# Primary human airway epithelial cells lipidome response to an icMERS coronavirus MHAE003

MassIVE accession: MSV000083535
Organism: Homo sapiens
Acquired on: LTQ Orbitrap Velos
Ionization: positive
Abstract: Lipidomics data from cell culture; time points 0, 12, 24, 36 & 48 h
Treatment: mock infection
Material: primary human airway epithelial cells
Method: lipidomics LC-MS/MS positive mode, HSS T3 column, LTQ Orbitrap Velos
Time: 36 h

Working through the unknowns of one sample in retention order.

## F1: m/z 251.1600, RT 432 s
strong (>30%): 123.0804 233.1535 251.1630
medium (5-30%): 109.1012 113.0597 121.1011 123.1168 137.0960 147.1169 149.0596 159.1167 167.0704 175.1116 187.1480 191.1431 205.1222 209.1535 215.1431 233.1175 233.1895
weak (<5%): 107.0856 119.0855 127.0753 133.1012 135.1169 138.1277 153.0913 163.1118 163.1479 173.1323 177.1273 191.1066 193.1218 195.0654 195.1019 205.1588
Low-mass fragments fit 123.1168 C9H15+, 109.1012 C8H13+.

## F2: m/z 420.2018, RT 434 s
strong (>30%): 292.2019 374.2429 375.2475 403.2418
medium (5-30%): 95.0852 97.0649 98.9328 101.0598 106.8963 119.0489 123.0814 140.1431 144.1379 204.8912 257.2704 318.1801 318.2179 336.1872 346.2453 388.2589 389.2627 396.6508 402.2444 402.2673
Low-mass fragments fit 140.1431 C9H18N+, 123.0814 C8H11O+, 95.0852 C7H11+.

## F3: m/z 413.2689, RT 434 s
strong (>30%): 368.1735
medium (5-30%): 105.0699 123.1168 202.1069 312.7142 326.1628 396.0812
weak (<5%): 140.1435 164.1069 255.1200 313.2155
Low-mass fragments fit 123.1168 C9H15+, 105.0699 C8H9+.

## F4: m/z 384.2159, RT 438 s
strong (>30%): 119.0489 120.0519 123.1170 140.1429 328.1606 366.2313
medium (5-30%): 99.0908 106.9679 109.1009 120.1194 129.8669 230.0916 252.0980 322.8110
Low-mass fragments fit 140.1429 C9H18N+, 123.1170 C9H15+, 109.1009 C8H13+, 99.0908 C5H11N2+.

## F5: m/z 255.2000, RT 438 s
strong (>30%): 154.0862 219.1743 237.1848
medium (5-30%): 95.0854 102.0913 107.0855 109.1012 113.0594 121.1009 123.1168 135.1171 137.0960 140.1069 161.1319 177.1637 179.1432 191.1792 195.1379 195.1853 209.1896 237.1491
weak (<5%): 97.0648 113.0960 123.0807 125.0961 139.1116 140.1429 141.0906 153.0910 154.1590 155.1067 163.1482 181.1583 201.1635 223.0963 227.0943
No annotation.

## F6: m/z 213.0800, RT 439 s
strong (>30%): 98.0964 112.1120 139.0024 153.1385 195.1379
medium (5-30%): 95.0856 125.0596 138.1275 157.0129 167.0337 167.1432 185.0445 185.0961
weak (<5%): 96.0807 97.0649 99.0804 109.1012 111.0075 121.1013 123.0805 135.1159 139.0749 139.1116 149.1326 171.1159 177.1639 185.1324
Low-mass fragments fit 112.1120 C7H14N+, 98.0964 C6H12N+, 95.0856 C7H11+.

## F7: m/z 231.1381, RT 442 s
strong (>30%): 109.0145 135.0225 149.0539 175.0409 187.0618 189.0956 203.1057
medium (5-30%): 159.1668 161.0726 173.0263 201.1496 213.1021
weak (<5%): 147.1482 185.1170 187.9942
Tentative composition C15H19O2+. This scan alone may not settle the call. Some main peaks are unassigned, so the spectrum may be mixed.

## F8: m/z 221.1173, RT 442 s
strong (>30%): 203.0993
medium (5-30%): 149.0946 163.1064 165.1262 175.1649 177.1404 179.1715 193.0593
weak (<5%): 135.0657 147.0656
Ion formula C13H17O3+; adduct and structure open. This scan alone may not settle the call. Some main peaks are unassigned, so the spectrum may be mixed.

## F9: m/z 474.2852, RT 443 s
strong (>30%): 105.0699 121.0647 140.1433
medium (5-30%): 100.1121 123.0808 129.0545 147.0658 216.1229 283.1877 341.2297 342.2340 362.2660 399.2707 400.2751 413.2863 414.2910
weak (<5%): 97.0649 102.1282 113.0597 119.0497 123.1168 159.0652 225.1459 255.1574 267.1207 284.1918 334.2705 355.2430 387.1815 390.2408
Low-mass fragments fit 140.1433 C9H18N+, 123.0808 C8H11O+, 105.0699 C8H9+, 100.1121 C6H14N+.

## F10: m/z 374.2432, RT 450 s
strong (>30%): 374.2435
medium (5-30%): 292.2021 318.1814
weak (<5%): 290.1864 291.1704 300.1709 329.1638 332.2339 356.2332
Losses from the precursor: H2O to 356.2332, C4H8 to 318.1814. Formula candidates: C21H32N3O3+ (score 0.78, explains 92%); C19H37NO4P+ (score 0.11, explains 92%). If right, neutral C21H31N3O3, [M+H]+. If C21H32N3O3+: assigned ions: 356.2332 C21H30N3O2+, 332.2339 C19H30N3O2+, 318.1814 C17H24N3O3+, 300.1709 C17H22N3O2+, 292.2021 C16H26N3O2+, 291.1704 C16H23N2O3+, 290.1864 C16H24N3O2+.

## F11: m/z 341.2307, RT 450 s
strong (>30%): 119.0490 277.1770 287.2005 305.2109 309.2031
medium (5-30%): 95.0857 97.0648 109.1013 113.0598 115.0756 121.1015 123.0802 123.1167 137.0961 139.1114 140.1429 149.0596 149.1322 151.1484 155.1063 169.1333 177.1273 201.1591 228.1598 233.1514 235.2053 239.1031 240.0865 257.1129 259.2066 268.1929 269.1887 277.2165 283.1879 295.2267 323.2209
Losses from the precursor: 2 H2O to 305.2109, CH2O2 to 295.2267, 3 H2O to 287.2005, CH2O2 + H2O to 277.2165. Low-mass fragments fit 151.1484 C11H19+, 149.1322 C11H17+, 140.1429 C9H18N+, 123.1167 C9H15+, 121.1015 C9H13+, 109.1013 C8H13+, 95.0857 C7H11+.

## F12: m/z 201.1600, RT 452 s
strong (>30%): 201.1602 [C10H21N2O2+ precursor]
medium (5-30%): 112.0996 114.0914 [C6H12NO+] 173.0962
weak (<5%): 96.0809 [C6H10N+] 97.0762 [C5H9N2+] 131.0853 140.1432 [C9H18N+] 141.1023 [C7H13N2O+] 145.0650 145.1012 153.1386 [C9H17N2+] 154.1227 [C9H16NO+] 155.1179 [C8H15N2O+] 159.1170 159.9701 170.1413 173.0614 173.1319
Tentative composition C10H21N2O2+. This scan alone may not settle the call. (p = 0.72)

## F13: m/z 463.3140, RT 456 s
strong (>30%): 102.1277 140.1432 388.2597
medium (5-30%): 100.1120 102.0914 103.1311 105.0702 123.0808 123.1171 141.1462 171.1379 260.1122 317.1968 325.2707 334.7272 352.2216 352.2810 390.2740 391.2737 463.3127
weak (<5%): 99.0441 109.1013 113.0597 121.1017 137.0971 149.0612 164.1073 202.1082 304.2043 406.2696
Low-mass fragments fit 140.1432 C9H18N+, 123.1171 C9H15+, 105.0702 C8H9+, 102.1277 C6H16N+, 100.1120 C6H14N+.

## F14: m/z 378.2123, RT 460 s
strong (>30%): 123.0807 [C8H11O+] 123.1170 [C9H15+] 140.1434 149.0600 [C9H9O2+] 157.1696 225.1457 295.1402 [C12H23O8+] 306.2061 321.2027 362.2417
medium (5-30%): 95.0855 [C7H11+] 109.1013 [C8H13+] 111.0805 [C7H11O+] 113.0595 [C6H9O2+] 121.1015 [C9H13+] 125.0961 [C8H13O+] 135.0813 [C9H11O+] 137.0957 [C9H13O+] 138.1273 140.1075 143.0810 149.0967 [C10H13O+] 151.1120 [C10H15O+] 183.1493 195.1389 [C12H19O2+] 207.1371 [C13H19O2+] 223.1285 250.1454 [C14H20NO3+] 276.2061 292.2018 293.2054 294.1371 323.2310 343.2201 361.1850 [C17H29O8+] 361.2596
Tentative composition C17H32NO8+. The call may need more than this one scan. (p = 0.62)

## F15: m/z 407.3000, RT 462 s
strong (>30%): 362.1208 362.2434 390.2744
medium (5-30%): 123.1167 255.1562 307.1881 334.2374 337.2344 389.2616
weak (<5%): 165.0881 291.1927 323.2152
Losses from the precursor: NH3 to 390.2744, C2H7N to 362.2434. Low-mass fragments fit 123.1167 C9H15+.

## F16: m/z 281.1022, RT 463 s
strong (>30%): 263.0909 [C14H15O5+]
medium (5-30%): 97.0545 119.0291 126.9831 137.0193 145.0284 [C9H5O2+] 215.0266 223.1280 245.1310 263.8218
weak (<5%): 109.0827 123.0933 221.2498 224.2820 235.1676 249.2480
Ion formula C14H17O6+; adduct and structure open. This scan alone may not settle the call. (p = 0.93)
